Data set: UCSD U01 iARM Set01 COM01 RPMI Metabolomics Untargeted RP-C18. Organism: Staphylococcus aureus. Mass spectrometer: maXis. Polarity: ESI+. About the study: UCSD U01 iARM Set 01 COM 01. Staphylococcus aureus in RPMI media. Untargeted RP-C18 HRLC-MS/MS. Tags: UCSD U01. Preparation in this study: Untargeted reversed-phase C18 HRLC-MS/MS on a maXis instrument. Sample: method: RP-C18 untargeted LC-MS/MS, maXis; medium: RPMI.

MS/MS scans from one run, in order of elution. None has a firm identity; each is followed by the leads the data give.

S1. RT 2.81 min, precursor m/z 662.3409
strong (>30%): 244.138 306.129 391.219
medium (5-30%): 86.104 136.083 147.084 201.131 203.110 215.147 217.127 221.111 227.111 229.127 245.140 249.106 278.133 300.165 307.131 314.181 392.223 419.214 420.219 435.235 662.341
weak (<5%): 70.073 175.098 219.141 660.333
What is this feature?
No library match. Formula candidates: C41H48N3O3S+ (score 0.09, explains 100%).

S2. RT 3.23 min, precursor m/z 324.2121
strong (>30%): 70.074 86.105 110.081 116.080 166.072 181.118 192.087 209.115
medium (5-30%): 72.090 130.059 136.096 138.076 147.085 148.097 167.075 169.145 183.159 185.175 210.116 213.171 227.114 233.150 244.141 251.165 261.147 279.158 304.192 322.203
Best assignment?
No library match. Formula: undetermined. Precursor loses C3H9NO2 to 233.150.

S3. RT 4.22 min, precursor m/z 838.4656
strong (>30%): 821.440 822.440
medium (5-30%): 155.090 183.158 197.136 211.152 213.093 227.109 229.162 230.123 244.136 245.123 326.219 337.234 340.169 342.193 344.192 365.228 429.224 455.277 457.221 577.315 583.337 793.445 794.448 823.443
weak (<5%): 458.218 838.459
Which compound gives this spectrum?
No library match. Formula: undetermined. Precursor loses NH3 to 821.440, CH3NO to 793.445.
